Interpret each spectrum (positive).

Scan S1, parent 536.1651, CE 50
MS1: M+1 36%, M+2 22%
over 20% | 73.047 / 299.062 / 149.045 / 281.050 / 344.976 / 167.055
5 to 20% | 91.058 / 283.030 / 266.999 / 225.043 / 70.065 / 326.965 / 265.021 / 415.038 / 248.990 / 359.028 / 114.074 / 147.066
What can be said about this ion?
Fragments with one fitting formula: 149.045 C5H9O5+, 70.065 C4H8N+. Retention time: 48 s.

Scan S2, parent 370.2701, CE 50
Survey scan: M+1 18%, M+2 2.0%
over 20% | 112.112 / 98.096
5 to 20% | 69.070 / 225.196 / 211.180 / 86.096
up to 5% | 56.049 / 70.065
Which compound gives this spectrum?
Ion C19H36N3O4+, likely [M+H]+ of C19H35N3O4; structure open. Retention time: 48 s.

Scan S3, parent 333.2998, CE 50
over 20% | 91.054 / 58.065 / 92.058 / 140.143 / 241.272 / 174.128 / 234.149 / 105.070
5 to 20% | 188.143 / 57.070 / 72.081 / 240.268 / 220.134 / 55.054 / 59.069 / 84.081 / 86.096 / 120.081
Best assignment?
Ion formula C19H41O4+; adduct and structure open. This scan alone may not settle the call. The spectrum may be mixed. Retention time: 48 s.

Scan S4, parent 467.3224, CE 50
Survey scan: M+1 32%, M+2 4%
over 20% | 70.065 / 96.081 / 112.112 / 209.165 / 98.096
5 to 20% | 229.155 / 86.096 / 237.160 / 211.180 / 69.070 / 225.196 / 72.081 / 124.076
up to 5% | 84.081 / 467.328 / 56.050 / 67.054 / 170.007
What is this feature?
Fragments with one fitting formula: 112.112 C7H14N+, 98.096 C6H12N+, 96.081 C6H10N+, 86.096 C5H12N+, 70.065 C4H8N+. Commonly read as 86.096 (leucine or isoleucine immonium), 70.065 (proline immonium), though other structures fit. Tentative formulas, best first: C24H43N4O5+ (score 0.77, explains 88%). The first would be C24H42N4O5 as [M+H]+. Retention time: 50 s.

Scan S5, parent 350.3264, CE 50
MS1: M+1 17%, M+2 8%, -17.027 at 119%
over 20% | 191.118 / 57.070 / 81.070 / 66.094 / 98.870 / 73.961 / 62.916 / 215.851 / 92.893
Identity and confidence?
Ion formula C19H44NO4+; adduct and structure open. This scan alone may not settle the call. Retention time: 48 s.

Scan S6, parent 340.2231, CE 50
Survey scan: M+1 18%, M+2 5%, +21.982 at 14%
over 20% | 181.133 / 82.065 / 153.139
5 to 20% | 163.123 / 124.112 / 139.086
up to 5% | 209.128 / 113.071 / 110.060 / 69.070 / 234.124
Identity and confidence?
Ion formula probably C17H30N3O4+. Likely class: Carboxylic acids and derivatives. Retention time: 49 s.

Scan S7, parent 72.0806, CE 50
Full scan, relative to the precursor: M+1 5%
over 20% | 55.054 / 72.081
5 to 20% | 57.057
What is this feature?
Neutral losses: NH3 to 55.054. Ion formula C4H10N+; adduct and structure open. Possibly formed in the source. Retention time: 47 s.

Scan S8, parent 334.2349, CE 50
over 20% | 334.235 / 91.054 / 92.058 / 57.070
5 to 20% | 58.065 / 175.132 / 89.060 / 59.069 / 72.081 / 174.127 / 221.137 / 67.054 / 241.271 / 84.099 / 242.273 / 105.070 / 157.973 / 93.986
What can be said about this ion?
Ion formula probably C18H33NNaO3+. The spectrum may be mixed. Retention time: 46 s.

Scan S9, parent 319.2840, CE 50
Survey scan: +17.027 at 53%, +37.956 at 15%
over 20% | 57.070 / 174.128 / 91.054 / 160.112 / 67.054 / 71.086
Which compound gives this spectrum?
Ion formula probably C18H39O4+. Retention time: 47 s.
Candidates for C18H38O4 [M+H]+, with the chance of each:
  0.20 Triethylene Glycol Monododecyl Ether, CCCCCCCCCCCCOCCOCCOCCO
  0.80 not listed

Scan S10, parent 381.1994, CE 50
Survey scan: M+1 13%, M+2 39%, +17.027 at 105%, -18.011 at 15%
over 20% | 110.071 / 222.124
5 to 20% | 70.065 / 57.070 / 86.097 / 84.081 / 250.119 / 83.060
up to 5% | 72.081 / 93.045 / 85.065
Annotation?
Ion formula probably C17H30N2NaO6+. Another ion of the same compound would help confirm this. Retention time: 50 s.

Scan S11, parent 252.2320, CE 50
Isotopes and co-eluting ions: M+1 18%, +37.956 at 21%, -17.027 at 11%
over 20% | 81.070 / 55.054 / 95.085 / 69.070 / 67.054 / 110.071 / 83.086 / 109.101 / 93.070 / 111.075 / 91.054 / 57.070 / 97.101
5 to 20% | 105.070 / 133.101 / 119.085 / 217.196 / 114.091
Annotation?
Neutral losses: H2O + NH3 to 217.196. Tentatively the lipid FA 16:2 amide (C16H29NO, [M+H]+). Retention time: 46 s.

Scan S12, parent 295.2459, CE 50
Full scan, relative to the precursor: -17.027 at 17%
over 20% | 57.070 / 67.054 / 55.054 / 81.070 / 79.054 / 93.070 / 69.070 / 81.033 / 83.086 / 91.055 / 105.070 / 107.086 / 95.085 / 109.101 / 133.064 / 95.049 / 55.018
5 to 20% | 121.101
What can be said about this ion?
Ion formula C18H32NO2+; adduct and structure open. What was isolated is the M+1 isotope of that ion. Retention time: 48 s.

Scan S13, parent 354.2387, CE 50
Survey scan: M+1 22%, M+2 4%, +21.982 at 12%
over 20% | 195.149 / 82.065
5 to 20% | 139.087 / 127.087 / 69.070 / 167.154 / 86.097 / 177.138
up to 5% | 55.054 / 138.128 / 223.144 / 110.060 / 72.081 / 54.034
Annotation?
Ion C18H32N3O4+, likely [M+H]+ of C18H31N3O4; structure open. Likely class: Carboxylic acids and derivatives. Retention time: 49 s.

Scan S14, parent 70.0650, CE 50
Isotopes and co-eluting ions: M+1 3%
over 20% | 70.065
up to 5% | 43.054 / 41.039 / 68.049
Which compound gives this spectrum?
Neutral losses: HCN to 43.054. Ion formula C4H8N+; adduct and structure open. Retention time: 47 s.

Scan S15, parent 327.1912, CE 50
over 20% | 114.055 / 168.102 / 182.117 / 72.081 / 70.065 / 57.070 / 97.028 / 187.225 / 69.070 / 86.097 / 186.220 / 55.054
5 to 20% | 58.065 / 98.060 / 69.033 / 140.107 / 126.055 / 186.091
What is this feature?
Ion formula probably C16H27N2O5+. The spectrum may be mixed. Retention time: 50 s.

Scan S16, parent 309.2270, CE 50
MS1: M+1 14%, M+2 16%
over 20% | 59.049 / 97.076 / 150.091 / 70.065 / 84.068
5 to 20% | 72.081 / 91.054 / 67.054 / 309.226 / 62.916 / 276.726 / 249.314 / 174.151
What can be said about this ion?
Fragments with one fitting formula: 150.091 C9H12NO+, 97.076 C5H9N2+, 72.081 C4H10N+, 70.065 C4H8N+, 59.049 C3H7O+. Commonly read as 70.065 (proline immonium), though other structures fit. Retention time: 49 s.

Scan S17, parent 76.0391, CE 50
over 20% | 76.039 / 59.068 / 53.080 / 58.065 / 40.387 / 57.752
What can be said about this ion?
Ion formula probably C2H6NO2+. This scan alone may not settle the call. Some main peaks are unassigned, so the spectrum may be mixed. Retention time: 47 s.

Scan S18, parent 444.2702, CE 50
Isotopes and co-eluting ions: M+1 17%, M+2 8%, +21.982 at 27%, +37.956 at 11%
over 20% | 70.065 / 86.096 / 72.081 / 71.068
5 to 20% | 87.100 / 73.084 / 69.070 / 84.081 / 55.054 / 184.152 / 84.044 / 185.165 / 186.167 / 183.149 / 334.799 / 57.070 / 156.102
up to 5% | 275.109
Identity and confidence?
Fragments with one fitting formula: 86.096 C5H12N+, 84.081 C5H10N+, 72.081 C4H10N+, 70.065 C4H8N+, 69.070 C5H9+. Commonly read as 86.096 (leucine or isoleucine immonium), 70.065 (proline immonium), though other structures fit. Tentative formulas, best first: C21H38N3O7+ (score 0.83, explains 69%). The first would be C21H37N3O7 as [M+H]+. Retention time: 50 s.

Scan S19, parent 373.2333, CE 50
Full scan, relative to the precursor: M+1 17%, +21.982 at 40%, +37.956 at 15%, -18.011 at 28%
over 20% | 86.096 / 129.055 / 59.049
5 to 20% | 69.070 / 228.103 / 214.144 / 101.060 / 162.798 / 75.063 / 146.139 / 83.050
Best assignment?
Ion C18H33N2O6+, likely [M+H]+ of C18H32N2O6; structure open. This scan alone may not settle the call. Retention time: 48 s.

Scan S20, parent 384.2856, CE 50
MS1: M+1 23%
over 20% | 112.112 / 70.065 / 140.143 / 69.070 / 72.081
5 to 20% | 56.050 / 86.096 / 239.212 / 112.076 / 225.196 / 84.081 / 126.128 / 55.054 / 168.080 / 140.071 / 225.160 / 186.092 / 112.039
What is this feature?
Ion C20H38N3O4+, likely [M+H]+ of C20H37N3O4; structure open. Retention time: 50 s.

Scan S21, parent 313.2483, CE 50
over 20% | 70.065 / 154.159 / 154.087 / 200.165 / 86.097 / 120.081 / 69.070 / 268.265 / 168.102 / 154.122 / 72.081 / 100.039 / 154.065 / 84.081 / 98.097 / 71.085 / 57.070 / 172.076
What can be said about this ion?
Ion formula C17H33N2O3+; adduct and structure open. Likely class: Carboxylic acids and derivatives. This scan alone may not settle the call. The spectrum may be mixed. Retention time: 50 s.

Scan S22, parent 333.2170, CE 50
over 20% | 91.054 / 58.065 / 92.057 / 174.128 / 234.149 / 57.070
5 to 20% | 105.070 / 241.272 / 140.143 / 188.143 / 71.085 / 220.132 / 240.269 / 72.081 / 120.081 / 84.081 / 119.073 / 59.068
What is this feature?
Ion formula probably C19H29N2O3+. The spectrum may be mixed. Retention time: 47 s.

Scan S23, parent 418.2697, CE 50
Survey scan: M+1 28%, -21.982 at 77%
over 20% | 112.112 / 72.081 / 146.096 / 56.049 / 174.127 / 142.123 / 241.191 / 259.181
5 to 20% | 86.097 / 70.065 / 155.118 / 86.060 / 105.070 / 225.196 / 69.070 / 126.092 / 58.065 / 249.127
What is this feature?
Ion formula probably C23H36N3O4+. This scan alone may not settle the call. Retention time: 50 s.

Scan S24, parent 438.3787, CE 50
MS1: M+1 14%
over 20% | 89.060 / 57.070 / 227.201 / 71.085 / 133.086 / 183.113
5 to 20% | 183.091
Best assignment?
Ion C23H52NO6+, likely [M+NH4]+ of C23H48O6; structure open. Likely class: Organooxygen compounds. Retention time: 46 s.
Candidates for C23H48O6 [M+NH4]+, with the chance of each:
  0.30 2-[2-[2-[2-(2-tridecoxyethoxy)ethoxy]ethoxy]ethoxy]ethanol, CCCCCCCCCCCCCOCCOCCOCCOCCOCCO
  0.05 CC(C)CCCCCCCCCCOCCOCCOCCOCCOCCO
  0.65 not listed

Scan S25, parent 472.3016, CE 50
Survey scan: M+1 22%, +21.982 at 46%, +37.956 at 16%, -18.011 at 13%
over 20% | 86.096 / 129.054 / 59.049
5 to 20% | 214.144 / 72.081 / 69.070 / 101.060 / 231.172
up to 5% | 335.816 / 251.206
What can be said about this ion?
Ion C23H42N3O7+, likely [M+H]+ of C23H41N3O7; structure open. Likely class: Carboxylic acids and derivatives. Another ion of the same compound would help confirm this. Retention time: 48 s.

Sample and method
Organism: Escherichia coli
Instrument: Thermo Orbitrap Exploris 240
Time: 0 h
Material: culture supernatant
Strain: clinical isolate
Dose: 4x MIC
Title: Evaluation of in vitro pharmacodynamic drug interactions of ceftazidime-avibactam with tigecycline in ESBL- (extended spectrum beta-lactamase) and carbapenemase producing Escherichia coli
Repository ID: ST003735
